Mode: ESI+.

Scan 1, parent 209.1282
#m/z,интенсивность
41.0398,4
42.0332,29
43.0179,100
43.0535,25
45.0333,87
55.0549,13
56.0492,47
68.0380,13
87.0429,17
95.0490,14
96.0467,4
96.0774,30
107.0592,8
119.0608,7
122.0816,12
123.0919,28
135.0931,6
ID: Tentative composition C11H17N2O2+. Confidence 0.76. Retention 85 s.
Peaks: 123.0919 C7H11N2+ | 119.0608 C7H7N2+ | 107.0592 C6H7N2+ | 95.0490 C6H7O+ | 87.0429 C4H7O2+ | 56.0492 C3H6N+ | 55.0549 C4H7+ | 45.0333 C2H5O+ | 43.0535 C3H7+ | 43.0179 C2H3O+ | 42.0332 C2H4N+

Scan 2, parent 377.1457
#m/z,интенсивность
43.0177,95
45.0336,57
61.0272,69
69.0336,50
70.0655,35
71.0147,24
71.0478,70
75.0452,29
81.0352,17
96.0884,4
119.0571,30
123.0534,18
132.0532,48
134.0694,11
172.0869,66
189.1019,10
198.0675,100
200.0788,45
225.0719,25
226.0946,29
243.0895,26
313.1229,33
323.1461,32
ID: Likely Riboflavin, Cc1cc2nc3c(=O)[nH]c(=O)nc-3n(CC(O)C(O)C(O)CO)c2cc1C (C17H20N4O6, [M+H]+). Class: Pteridines and derivatives. Confidence 0.81. Retention 158 s.
Peaks: 323.1461 C15H21N3O5+• | 243.0895 C14H13NO3+• | 226.0946 C10H14N2O4+• | 200.0788 C8H12N2O4+• | 198.0675 C13H10O2+• | 189.1019 C11H13N2O+ | 172.0869 C10H10N3+ | 70.0655 C4H8N+ | 69.0336 C4H5O+ | 45.0336 C2H5O+ | 43.0177 C2H3O+
Candidates for C17H20N4O6 [M+H]+, with the chance of each: Riboflavin, Cc1cc2nc3c(=O)[nH]c(=O)nc-3n(CC(O)C(O)C(O)CO)c2cc1C 0.81 | Cc1cc2nc3[nH]c(=O)n(CC(O)C(O)C(O)CO)c(=O)c3nc2cc1C 0.04 | other 0.15

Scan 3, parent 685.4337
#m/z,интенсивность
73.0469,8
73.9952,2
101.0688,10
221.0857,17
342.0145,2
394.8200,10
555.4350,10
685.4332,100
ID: Tentative composition C42H63NaO4P+. This ion alone may not settle the call. Retention 671 s.

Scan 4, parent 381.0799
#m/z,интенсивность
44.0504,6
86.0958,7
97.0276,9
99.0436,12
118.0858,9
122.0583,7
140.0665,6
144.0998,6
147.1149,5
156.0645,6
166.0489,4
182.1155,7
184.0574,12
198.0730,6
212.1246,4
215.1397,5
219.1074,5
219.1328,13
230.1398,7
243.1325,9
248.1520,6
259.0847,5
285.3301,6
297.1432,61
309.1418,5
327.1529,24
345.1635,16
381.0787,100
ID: By mass alone: 118.0858 C5H12NO2+, 86.0958 C5H12N+, 44.0504 C2H6N+. No confident formula. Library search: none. Retention 71 s.

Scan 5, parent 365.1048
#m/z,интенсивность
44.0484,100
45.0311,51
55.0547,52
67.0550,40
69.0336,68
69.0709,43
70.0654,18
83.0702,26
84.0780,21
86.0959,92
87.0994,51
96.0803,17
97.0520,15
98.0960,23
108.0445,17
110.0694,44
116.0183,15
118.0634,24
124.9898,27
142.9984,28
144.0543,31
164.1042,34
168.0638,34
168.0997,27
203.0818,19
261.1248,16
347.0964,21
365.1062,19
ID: By mass alone: 108.0445 C6H6NO+, 98.0960 C6H12N+, 96.0803 C6H10N+, 86.0959 C5H12N+, 70.0654 C4H8N+, 67.0550 C5H7+, 55.0547 C4H7+, 44.0484 C2H6N+. No confident formula. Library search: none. Retention 80 s.

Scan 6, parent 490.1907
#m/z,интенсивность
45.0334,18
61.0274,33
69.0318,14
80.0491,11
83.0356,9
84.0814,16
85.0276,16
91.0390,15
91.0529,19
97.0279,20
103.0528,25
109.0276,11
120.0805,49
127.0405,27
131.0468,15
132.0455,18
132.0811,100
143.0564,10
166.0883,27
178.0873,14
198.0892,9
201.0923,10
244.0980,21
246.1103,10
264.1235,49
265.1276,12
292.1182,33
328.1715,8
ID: Tentative composition C21H32NO12+. Confidence 0.88. Retention 88 s.
Peaks: 292.1182 C15H18NO5+ | 264.1235 C14H18NO4+ | 246.1103 C14H16NO3+ | 109.0276 C6H5O2+ | 97.0279 C5H5O2+ | 91.0529 C7H7+ | 91.0390 C3H7O3+ | 85.0276 C4H5O2+ | 61.0274 C2H5O2+ | 45.0334 C2H5O+

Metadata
Organism: Penicillium atrosanguineum
Acquired on: 6545 Q-TOF LC/MS
Preparation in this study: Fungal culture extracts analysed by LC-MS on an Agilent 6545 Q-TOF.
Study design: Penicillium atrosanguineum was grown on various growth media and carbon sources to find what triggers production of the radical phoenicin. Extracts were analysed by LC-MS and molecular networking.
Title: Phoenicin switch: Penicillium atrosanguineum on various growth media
Tags: Penicillium, atrosanguineum, carbon-sources
